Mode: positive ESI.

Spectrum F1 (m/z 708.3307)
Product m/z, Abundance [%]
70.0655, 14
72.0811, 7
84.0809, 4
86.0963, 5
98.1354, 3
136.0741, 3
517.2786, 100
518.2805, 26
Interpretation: Fragments with one fitting formula: 72.0811 C4H10N+, 70.0655 C4H8N+. No confident formula. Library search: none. Retention time: 2.0 min.

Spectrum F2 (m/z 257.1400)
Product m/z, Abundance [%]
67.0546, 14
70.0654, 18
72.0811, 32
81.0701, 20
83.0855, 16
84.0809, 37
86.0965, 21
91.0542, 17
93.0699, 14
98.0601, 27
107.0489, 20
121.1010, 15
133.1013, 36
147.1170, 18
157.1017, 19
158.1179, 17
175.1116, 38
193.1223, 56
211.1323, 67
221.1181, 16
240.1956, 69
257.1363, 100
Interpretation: Precursor loses 2 H2O to 221.1181. Fragments with one fitting formula: 147.1170 C11H15+, 93.0699 C7H9+, 91.0542 C7H7+, 86.0965 C5H12N+, 84.0809 C5H10N+, 83.0855 C6H11+, 81.0701 C6H9+, 72.0811 C4H10N+, 70.0654 C4H8N+, 67.0546 C5H7+. No confident formula. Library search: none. Retention time: 2.2 min.

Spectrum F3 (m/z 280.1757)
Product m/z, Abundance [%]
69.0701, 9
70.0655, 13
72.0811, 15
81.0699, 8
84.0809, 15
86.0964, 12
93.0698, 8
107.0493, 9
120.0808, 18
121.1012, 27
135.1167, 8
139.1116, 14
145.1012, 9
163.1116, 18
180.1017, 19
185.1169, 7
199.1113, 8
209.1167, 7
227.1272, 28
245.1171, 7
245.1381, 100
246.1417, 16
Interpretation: Likely formula C12H22O6 ([M+NH4]+, ion C12H26NO6+). A better scan would help confirm this. Confidence 0.82. Retention time: 2.4 min.
Peak formulas, by exact mass: 245.1381 C12H21O5+ loss of H2O + NH3; 227.1272 C12H19O4+ loss of 2 H2O + NH3; 209.1167 C12H17O3+ loss of H9NO3; 185.1169 C10H17O3+ loss of C2H9NO3; 180.1017 C10H14NO2+; 163.1116 C11H15O+; 145.1012 C11H13+; 139.1116 C9H15O+; 135.1167 C10H15+; 107.0493 C7H7O+; 93.0698 C7H9+; 81.0699 C6H9+; 69.0701 C5H9+

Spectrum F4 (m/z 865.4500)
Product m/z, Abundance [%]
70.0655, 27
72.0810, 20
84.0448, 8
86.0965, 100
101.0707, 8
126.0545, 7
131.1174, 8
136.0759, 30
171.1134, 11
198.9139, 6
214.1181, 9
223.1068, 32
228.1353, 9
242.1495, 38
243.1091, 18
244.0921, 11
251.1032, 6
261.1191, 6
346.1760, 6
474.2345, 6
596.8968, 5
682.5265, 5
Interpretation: Fragments with one fitting formula: 136.0759 C8H10NO+, 101.0707 C4H9N2O+, 86.0965 C5H12N+, 84.0448 C4H6NO+, 72.0810 C4H10N+, 70.0655 C4H8N+. No confident formula. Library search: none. Retention time: 2.4 min.

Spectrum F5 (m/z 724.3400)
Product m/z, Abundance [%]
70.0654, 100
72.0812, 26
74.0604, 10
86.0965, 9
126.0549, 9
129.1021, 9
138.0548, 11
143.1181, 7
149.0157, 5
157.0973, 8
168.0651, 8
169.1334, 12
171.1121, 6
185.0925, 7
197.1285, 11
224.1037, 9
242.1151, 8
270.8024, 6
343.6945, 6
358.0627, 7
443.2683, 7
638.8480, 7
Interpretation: Fragments with one fitting formula: 86.0965 C5H12N+, 74.0604 C3H8NO+, 72.0812 C4H10N+, 70.0654 C4H8N+. No confident formula. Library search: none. Retention time: 1.7 min.

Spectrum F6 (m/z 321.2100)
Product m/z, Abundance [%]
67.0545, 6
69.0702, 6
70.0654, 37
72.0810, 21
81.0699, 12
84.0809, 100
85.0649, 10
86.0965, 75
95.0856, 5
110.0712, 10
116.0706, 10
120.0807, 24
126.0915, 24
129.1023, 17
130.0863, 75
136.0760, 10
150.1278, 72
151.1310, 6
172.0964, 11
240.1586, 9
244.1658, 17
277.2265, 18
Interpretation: Fragments with one fitting formula: 150.1278 C10H16N+, 120.0807 C8H10N+, 116.0706 C5H10NO2+, 95.0856 C7H11+, 86.0965 C5H12N+, 84.0809 C5H10N+, 81.0699 C6H9+, 72.0810 C4H10N+, 70.0654 C4H8N+, 69.0702 C5H9+, 67.0545 C5H7+. No confident formula. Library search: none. Retention time: 2.2 min.

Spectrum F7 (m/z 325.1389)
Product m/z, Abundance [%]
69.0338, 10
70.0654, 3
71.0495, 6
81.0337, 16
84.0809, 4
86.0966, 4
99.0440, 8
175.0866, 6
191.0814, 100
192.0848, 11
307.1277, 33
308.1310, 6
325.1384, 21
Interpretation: Likely Quinoxalinedione + 2Methyl +, Cc1cc2[nH]c(=O)c(=O)n(CC(O)C(O)C(O)CO)c2cc1C (C15H20N2O6, [M+H]+). Class: Diazanaphthalenes. Confidence 0.83. Retention time: 2.0 min.
Ranked candidates for C15H20N2O6 [M+H]+: 0.83 Quinoxalinedione + 2Methyl +, Cc1cc2[nH]c(=O)c(=O)n(CC(O)C(O)C(O)CO)c2cc1C; 0.17 something else
Peak formulas, by exact mass: 325.1384 precursor; 307.1277 C15H19N2O5+ loss of H2O; 191.0814 C10H11N2O2+ from *n1c(=O)c(=O)[nH]c2cc(C)c(C)cc21; 175.0866 C10H11N2O+; 99.0440 C5H7O2+; 81.0337 C5H5O+; 71.0495 C4H7O+; 69.0338 C4H5O+

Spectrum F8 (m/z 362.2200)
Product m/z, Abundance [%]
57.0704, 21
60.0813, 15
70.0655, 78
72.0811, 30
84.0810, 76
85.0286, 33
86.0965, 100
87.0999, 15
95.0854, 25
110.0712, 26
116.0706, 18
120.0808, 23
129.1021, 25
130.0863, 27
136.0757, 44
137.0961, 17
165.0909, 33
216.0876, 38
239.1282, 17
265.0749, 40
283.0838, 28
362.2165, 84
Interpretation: Fragments with one fitting formula: 120.0808 C8H10N+, 116.0706 C5H10NO2+, 95.0854 C7H11+, 86.0965 C5H12N+, 85.0286 C4H5O2+, 84.0810 C5H10N+, 72.0811 C4H10N+, 70.0655 C4H8N+, 60.0813 C3H10N+, 57.0704 C4H9+. No confident formula. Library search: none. Retention time: 1.8 min.

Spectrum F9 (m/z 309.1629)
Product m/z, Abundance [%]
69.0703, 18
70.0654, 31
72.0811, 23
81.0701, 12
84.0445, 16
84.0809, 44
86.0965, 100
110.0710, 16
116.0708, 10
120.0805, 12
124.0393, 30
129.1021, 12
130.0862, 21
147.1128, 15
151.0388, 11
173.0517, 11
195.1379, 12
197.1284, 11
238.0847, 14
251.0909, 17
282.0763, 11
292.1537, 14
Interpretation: Fragments with one fitting formula: 120.0805 C8H10N+, 116.0708 C5H10NO2+, 86.0965 C5H12N+, 84.0809 C5H10N+, 84.0445 C4H6NO+, 81.0701 C6H9+, 72.0811 C4H10N+, 70.0654 C4H8N+, 69.0703 C5H9+. Formula candidates: C16H25N2O2S+ 0.11. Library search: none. Retention time: 2.0 min.

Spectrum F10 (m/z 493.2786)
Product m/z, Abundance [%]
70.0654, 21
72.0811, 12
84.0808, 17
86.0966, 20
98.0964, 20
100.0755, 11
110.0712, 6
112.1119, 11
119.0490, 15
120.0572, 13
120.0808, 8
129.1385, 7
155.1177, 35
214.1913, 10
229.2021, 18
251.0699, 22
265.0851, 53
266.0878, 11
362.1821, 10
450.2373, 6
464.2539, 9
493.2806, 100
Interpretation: Tentatively O=C1C2c3cc(ccc3OC2c2ccc(O)cc2)C2CC(O)=NCCCN1CCCCNCCCN2 or a related isomer (C28H36N4O4, [M+H]+). Confidence 0.51. Retention time: 2.3 min.
Ranked candidates for C28H36N4O4 [M+H]+: 0.35 O=C1C2c3cc(ccc3OC2c2ccc(O)cc2)C2CC(O)=NCCCN1CCCCNCCCN2; 0.12 O=C1CC2NCCCNCCCCN(CCCN1)C(=O)C=Cc1ccc(O)c(c1)Oc1ccc2cc1; 0.11 O=C1CC2NCCCNCCCCN(CCCN1)C(=O)C1c3c(cccc32)OC1c1ccc(O)cc1; 0.06 O=C1CC2NCCCCNCCCN(CCCN1)C(=O)C1c3cc2ccc3OC1c1ccc(O)cc1; 0.36 something else
Peak formulas, by exact mass: 493.2806 precursor; 464.2539 C27H34N3O4+ loss of CH3N; 450.2373 C26H32N3O4+ loss of C2H5N; 265.0851 C17H13O3+; 251.0699 C16H11O3+; 229.2021 C11H25N4O+; 214.1913 C11H24N3O+; 155.1177 C8H15N2O+; 129.1385 C7H17N2+; 120.0808 C8H10N+; 120.0572 C8H8O+•; 119.0490 C8H7O+; 112.1119 C7H14N+; 110.0712 C5H8N3+; 100.0755 C5H10NO+; 98.0964 C6H12N+; 86.0966 C5H12N+; 84.0808 C5H10N+; 72.0811 C4H10N+; 70.0654 C4H8N+

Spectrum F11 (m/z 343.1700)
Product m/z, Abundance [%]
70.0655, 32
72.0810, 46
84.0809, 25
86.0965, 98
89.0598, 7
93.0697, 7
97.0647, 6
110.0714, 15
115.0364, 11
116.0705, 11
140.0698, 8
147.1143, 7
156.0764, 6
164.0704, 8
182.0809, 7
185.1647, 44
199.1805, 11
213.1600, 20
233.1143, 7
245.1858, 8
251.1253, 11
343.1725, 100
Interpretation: Fragments with one fitting formula: 156.0764 C6H10N3O2+, 116.0705 C5H10NO2+, 93.0697 C7H9+, 89.0598 C4H9O2+, 86.0965 C5H12N+, 84.0809 C5H10N+, 72.0810 C4H10N+, 70.0655 C4H8N+. No confident formula. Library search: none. Retention time: 2.4 min.

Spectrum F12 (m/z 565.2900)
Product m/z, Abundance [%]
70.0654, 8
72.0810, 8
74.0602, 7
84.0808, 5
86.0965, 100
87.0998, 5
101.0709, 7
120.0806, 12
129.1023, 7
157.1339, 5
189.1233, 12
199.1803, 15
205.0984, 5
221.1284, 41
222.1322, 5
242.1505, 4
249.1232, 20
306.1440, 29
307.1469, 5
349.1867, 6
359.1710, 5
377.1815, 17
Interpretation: Fragments with one fitting formula: 120.0806 C8H10N+, 101.0709 C4H9N2O+, 86.0965 C5H12N+, 74.0602 C3H8NO+, 72.0810 C4H10N+, 70.0654 C4H8N+. No confident formula. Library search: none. Retention time: 2.3 min.

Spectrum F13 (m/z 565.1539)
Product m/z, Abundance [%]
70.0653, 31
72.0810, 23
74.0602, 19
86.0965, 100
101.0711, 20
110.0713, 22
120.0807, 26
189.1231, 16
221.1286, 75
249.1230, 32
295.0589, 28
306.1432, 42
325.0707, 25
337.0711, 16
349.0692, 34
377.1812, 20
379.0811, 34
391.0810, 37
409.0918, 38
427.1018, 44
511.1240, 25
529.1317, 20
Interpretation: Precursor loses 2 H2O to 529.1317, 3 H2O to 511.1240. Fragments with one fitting formula: 120.0807 C8H10N+, 101.0711 C4H9N2O+, 86.0965 C5H12N+, 74.0602 C3H8NO+, 72.0810 C4H10N+, 70.0653 C4H8N+. No confident formula. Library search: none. Retention time: 2.2 min.

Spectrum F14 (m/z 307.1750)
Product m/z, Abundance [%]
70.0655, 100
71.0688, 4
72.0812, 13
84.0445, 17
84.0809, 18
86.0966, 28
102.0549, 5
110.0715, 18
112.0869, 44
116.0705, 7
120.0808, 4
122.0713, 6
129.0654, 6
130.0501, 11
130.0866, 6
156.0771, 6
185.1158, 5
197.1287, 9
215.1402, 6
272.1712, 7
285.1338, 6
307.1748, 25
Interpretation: Fragments with one fitting formula: 130.0866 C6H12NO2+, 130.0501 C5H8NO3+, 129.0654 C5H9N2O2+, 116.0705 C5H10NO2+, 102.0549 C4H8NO2+, 86.0966 C5H12N+, 84.0809 C5H10N+, 84.0445 C4H6NO+, 72.0812 C4H10N+, 70.0655 C4H8N+. No confident formula. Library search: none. Retention time: 1.7 min.

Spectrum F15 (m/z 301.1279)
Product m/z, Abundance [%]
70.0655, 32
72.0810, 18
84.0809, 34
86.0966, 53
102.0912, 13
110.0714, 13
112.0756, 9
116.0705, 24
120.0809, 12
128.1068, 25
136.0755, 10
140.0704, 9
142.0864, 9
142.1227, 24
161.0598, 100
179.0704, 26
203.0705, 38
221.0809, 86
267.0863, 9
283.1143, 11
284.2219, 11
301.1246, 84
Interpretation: Fragments with one fitting formula: 120.0809 C8H10N+, 116.0705 C5H10NO2+, 86.0966 C5H12N+, 84.0809 C5H10N+, 72.0810 C4H10N+, 70.0655 C4H8N+. Formula candidates: C15H17N4O3+ 0.38. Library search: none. Retention time: 2.1 min.

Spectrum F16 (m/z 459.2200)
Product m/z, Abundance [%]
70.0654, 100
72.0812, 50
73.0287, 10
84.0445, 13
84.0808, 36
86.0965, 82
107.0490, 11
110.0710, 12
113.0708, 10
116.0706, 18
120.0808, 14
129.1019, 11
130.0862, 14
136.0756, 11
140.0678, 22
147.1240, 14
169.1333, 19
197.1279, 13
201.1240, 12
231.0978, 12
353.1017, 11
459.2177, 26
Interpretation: Fragments with one fitting formula: 147.1240 C5H15N4O+, 120.0808 C8H10N+, 116.0706 C5H10NO2+, 113.0708 C5H9N2O+, 86.0965 C5H12N+, 84.0808 C5H10N+, 84.0445 C4H6NO+, 73.0287 C3H5O2+, 72.0812 C4H10N+, 70.0654 C4H8N+. No confident formula. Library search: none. Retention time: 2.5 min.

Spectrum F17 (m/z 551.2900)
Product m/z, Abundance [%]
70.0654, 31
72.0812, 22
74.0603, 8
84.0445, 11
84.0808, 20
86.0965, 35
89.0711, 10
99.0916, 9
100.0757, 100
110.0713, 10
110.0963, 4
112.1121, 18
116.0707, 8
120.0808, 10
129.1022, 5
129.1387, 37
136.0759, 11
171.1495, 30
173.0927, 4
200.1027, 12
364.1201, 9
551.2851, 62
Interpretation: Fragments with one fitting formula: 129.1387 C7H17N2+, 120.0808 C8H10N+, 116.0707 C5H10NO2+, 112.1121 C7H14N+, 99.0916 C5H11N2+, 89.0711 C3H9N2O+, 86.0965 C5H12N+, 84.0808 C5H10N+, 84.0445 C4H6NO+, 74.0603 C3H8NO+, 72.0812 C4H10N+, 70.0654 C4H8N+. No confident formula. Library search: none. Retention time: 2.0 min.

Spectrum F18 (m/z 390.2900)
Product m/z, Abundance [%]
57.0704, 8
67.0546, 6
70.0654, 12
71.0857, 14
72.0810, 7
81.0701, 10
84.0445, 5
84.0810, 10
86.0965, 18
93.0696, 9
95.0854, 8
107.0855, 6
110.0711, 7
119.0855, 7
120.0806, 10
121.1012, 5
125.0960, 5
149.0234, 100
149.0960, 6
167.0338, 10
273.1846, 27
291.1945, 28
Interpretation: Fragments with one fitting formula: 120.0806 C8H10N+, 119.0855 C9H11+, 107.0855 C8H11+, 95.0854 C7H11+, 93.0696 C7H9+, 86.0965 C5H12N+, 84.0810 C5H10N+, 84.0445 C4H6NO+, 81.0701 C6H9+, 72.0810 C4H10N+, 71.0857 C5H11+, 70.0654 C4H8N+, 67.0546 C5H7+, 57.0704 C4H9+. No confident formula. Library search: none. Retention time: 2.8 min.

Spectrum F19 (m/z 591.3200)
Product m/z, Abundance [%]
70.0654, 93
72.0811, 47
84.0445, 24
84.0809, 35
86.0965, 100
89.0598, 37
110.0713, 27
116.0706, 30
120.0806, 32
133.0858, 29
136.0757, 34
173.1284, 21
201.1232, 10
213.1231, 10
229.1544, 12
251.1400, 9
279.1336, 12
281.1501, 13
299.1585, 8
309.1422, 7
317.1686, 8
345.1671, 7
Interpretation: Ion formula probably C26H47N4O11+. A better scan would help confirm this. Confidence 0.73. Retention time: 2.5 min.
Peak formulas, by exact mass: 345.1671 C15H25N2O7+; 299.1585 C14H23N2O5+; 281.1501 C14H21N2O4+; 279.1336 C14H19N2O4+; 251.1400 C13H19N2O3+; 229.1544 C11H21N2O3+; 213.1231 C10H17N2O3+; 201.1232 C9H17N2O3+; 173.1284 C8H17N2O2+; 136.0757 C8H10NO+; 120.0806 C8H10N+; 116.0706 C5H10NO2+; 110.0713 C5H8N3+; 89.0598 C4H9O2+; 86.0965 C5H12N+; 84.0809 C5H10N+; 84.0445 C4H6NO+; 72.0811 C4H10N+; 70.0654 C4H8N+

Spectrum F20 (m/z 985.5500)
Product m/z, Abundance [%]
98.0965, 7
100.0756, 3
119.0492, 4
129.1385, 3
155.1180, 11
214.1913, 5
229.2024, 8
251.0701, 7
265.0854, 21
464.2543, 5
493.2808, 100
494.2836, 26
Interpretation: Ion formula probably C56H73N8O8+. Confidence 0.62. Retention time: 2.1 min.
Peak formulas, by exact mass: 251.0701 C16H11O3+; 229.2024 C11H25N4O+; 214.1913 C11H24N3O+; 155.1180 C8H15N2O+; 98.0965 C6H12N+

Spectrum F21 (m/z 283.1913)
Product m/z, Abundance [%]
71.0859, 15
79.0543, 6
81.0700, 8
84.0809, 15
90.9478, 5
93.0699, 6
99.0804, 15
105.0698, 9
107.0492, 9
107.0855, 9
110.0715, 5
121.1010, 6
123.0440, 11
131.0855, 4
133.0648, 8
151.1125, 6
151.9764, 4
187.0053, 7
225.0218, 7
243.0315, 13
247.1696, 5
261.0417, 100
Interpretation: Fragments with one fitting formula: 151.1125 C10H15O+, 107.0855 C8H11+, 105.0698 C8H9+, 93.0699 C7H9+, 84.0809 C5H10N+, 81.0700 C6H9+, 79.0543 C6H7+, 71.0859 C5H11+. No confident formula. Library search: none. Retention time: 2.8 min.

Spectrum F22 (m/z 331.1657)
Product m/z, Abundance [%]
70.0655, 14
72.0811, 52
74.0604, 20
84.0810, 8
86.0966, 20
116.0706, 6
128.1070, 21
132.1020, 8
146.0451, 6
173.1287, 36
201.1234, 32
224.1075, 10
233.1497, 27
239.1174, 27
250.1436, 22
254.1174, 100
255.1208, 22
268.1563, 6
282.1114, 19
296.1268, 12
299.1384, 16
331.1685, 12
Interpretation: Precursor loses CH4O to 299.1384. Formula candidates: C18H23N2O4+ 0.59. Top candidate: [M+H]+ of C18H22N2O4. Assuming C18H23N2O4+: fragment formulas: 299.1384 C17H19N2O3+, 296.1268 C18H18NO3+, 282.1114 C17H16NO3+, 254.1174 C16H16NO2+, 250.1436 C14H20NO3+, 239.1174 C15H15N2O+, 224.1075 C15H14NO+, 201.1234 C9H17N2O3+, 173.1287 C8H17N2O2+, 146.0451 C5H8NO4+, 132.1020 C6H14NO2+, 128.1070 C7H14NO+, 116.0706 C5H10NO2+, 86.0966 C5H12N+, 84.0810 C5H10N+, 74.0604 C3H8NO+, 72.0811 C4H10N+, 70.0655 C4H8N+. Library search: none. Retention time: 1.9 min.

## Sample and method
Organism: Mus musculus
Instrument: Q Exactive
Preparation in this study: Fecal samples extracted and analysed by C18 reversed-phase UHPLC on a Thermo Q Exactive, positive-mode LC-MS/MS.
Sample metadata: strain: C57BL/6N; latitude and longitude as deposited: 42.06 N, 87.67 W; treatment: sleep disruption; material: feces; medium: regular chow diet; method: C18 RP UHPLC, Q Exactive, positive mode; time: before sleep disruption
Data set: ONR MouseStudy
Tags: Sleep Disruption
